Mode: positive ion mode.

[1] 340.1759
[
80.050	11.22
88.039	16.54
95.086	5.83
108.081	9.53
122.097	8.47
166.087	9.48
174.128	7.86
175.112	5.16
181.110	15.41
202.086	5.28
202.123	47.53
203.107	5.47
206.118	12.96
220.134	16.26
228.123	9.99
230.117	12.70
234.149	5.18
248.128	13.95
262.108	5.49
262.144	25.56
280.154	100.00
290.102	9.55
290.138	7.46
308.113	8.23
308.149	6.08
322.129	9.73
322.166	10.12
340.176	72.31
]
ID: By mass alone: 174.128 C12H16N+, 122.097 C8H12N+, 108.081 C7H10N+, 95.086 C7H11+, 88.039 C3H6NO2+, 80.050 C5H6N+. Observed at 4.7 min.

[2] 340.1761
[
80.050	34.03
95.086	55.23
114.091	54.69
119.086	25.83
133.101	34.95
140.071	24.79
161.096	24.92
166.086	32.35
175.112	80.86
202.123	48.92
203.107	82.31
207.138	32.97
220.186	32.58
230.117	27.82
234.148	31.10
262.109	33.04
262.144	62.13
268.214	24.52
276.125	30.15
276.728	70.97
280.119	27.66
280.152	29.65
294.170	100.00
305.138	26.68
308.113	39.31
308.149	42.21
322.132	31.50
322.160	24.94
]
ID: By mass alone: 133.101 C10H13+, 119.086 C9H11+, 95.086 C7H11+, 80.050 C5H6N+. Observed at 5.2 min.

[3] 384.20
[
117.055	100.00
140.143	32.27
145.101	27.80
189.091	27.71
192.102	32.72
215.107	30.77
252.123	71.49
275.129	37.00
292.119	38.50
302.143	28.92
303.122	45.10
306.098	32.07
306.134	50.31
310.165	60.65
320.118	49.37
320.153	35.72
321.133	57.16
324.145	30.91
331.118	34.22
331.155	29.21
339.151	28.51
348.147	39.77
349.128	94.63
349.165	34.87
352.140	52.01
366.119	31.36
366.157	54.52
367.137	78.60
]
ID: By mass alone: 140.143 C9H18N+, 117.055 C5H9O3+. Observed at 4.7 min.

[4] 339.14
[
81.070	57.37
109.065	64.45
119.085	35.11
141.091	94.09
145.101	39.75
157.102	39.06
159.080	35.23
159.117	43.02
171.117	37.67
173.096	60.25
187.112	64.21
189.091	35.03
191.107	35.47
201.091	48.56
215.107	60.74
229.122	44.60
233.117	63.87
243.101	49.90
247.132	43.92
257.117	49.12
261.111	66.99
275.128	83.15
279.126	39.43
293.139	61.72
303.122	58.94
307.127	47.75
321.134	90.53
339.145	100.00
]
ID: Probably not a sample metabolite as such: calcium adduct ion, CaC17H28O2Cl+. Confidence 0.53. Observed at 5.1 min.

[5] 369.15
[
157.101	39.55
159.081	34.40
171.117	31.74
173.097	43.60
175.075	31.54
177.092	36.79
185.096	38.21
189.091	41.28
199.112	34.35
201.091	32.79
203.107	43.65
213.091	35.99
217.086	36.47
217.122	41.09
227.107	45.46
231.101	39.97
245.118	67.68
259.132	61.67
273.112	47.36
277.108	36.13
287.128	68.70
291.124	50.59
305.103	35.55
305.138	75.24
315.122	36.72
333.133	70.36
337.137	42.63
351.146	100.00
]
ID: Probably not a sample metabolite as such: calcium adduct ion, CaC13H31NO6S+. Confidence 0.67. Observed at 4.8 min.

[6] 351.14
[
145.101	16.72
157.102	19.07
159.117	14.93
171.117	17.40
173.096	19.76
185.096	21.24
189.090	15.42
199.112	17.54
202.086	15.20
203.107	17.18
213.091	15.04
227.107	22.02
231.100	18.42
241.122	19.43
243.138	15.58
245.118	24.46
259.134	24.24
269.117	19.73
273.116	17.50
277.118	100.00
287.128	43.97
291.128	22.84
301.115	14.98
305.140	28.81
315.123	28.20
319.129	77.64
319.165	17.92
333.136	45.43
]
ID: By mass alone: 171.117 C13H15+, 159.117 C12H15+. Observed at 4.6 min.

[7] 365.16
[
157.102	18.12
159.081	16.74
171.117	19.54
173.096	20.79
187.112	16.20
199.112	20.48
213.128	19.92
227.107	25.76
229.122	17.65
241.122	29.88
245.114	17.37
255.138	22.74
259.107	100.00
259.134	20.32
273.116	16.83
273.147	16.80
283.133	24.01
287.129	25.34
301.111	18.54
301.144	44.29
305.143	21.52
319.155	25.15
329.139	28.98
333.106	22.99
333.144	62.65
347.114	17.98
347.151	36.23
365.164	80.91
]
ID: By mass alone: 171.117 C13H15+. Observed at 5.1 min.

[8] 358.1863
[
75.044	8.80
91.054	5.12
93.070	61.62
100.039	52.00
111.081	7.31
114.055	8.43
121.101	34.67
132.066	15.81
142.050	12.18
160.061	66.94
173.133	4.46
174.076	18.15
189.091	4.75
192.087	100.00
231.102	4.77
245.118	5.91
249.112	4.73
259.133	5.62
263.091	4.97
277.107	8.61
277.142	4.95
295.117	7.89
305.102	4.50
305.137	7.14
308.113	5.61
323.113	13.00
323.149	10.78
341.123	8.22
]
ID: By mass alone: 142.050 C6H8NO3+, 132.066 C5H10NO3+, 121.101 C9H13+, 114.055 C5H8NO2+, 100.039 C4H6NO2+, 93.070 C7H9+, 91.054 C7H7+, 75.044 C3H7O2+. Observed at 4.8 min.

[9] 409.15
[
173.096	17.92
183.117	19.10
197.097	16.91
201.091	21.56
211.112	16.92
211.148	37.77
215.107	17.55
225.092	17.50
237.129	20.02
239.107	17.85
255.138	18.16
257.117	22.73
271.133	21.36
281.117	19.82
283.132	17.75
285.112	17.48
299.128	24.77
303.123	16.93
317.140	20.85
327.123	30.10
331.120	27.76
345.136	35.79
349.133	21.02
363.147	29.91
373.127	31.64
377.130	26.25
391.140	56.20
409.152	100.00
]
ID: Unassigned. Observed at 4.5 min.

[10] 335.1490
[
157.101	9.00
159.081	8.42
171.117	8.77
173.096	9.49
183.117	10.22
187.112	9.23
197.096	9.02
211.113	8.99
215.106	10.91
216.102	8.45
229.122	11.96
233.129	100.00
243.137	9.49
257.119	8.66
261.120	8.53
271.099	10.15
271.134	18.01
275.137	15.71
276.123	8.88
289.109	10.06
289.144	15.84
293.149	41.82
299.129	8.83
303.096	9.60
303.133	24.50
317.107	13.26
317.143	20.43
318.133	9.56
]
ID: Probably not a sample metabolite as such: calcium adduct ion, CaC12H27N2O6+. Confidence 0.61. Observed at 4.5 min.

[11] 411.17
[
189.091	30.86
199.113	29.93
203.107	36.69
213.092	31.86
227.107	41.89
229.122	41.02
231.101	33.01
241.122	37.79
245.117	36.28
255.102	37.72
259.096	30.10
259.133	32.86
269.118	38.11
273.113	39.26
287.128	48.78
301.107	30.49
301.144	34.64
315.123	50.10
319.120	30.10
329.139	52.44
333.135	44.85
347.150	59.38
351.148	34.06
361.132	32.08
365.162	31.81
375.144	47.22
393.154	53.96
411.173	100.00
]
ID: Probably not a sample metabolite as such: calcium adduct ion, CaC16H34NO6Cl+. Confidence 0.74. Observed at 5.3 min.

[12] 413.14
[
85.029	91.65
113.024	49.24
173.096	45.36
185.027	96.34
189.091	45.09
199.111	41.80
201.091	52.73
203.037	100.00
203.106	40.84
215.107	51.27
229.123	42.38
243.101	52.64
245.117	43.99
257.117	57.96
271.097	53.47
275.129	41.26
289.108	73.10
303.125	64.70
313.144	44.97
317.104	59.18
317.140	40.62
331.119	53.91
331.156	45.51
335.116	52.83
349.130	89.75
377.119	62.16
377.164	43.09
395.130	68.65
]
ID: Probably not a sample metabolite as such: calcium adduct ion, CaC14H31NO8S+. Confidence 0.62. Observed at 4.5 min.

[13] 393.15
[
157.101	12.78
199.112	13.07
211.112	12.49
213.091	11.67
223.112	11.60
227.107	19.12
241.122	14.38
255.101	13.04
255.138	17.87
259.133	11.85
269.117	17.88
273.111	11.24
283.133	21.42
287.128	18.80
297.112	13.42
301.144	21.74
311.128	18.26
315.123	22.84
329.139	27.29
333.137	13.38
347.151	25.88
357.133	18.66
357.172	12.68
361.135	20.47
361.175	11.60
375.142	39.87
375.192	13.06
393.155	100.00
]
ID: Unassigned. Observed at 5.3 min.

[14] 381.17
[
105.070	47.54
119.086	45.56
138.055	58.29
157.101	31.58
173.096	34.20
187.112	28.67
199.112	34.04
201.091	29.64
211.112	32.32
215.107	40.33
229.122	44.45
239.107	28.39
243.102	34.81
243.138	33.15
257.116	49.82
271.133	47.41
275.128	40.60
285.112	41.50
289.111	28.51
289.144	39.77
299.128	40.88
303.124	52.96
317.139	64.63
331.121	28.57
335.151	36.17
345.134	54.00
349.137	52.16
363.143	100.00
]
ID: Probably not a sample metabolite as such: calcium adduct ion, CaC17H29N2O5+. Confidence 0.58. Observed at 5.2 min.

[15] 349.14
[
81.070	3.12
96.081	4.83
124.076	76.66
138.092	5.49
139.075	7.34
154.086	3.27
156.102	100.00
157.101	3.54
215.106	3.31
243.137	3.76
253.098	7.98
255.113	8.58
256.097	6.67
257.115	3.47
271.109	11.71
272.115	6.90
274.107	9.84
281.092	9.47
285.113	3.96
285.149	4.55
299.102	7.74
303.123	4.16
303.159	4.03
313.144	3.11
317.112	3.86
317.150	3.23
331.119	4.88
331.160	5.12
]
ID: Unassigned. Observed at 4.9 min.

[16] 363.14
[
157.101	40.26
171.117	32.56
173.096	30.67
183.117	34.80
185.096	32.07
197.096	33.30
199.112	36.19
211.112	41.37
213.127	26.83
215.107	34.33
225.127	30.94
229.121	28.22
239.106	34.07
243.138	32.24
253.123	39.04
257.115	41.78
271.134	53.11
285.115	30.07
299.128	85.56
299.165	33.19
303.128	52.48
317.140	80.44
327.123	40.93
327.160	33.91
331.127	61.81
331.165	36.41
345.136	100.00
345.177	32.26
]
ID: By mass alone: 171.117 C13H15+. Observed at 4.6 min.

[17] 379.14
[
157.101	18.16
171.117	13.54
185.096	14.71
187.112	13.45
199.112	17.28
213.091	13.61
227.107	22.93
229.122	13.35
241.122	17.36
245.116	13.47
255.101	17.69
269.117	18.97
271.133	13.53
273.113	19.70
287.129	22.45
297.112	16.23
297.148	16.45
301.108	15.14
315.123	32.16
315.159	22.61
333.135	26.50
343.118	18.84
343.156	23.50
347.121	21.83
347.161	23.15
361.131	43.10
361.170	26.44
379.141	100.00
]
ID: By mass alone: 171.117 C13H15+. Observed at 4.6 min.

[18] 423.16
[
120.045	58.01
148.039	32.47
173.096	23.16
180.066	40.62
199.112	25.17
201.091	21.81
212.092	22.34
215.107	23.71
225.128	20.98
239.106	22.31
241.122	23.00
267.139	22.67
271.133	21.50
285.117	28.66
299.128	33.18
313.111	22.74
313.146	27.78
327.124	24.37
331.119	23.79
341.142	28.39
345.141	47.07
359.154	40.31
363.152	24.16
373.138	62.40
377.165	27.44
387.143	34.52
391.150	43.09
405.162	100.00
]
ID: Probably not a sample metabolite as such: calcium adduct ion, CaC16H33NO7S+. A better scan would help confirm this. Confidence 0.80. Observed at 4.9 min.

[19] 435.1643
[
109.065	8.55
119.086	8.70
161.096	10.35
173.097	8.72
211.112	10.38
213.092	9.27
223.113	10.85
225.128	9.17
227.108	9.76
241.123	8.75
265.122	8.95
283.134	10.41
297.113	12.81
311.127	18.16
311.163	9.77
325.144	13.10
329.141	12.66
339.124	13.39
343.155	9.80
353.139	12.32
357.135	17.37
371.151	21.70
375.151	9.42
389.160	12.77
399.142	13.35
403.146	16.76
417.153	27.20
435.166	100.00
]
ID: Probably not a sample metabolite as such: calcium adduct ion, CaC16H31N2O9+. Confidence 0.56. Observed at 5.2 min.

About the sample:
Source given for the study: environmental samples
Acquired on: Q Exactive
Sample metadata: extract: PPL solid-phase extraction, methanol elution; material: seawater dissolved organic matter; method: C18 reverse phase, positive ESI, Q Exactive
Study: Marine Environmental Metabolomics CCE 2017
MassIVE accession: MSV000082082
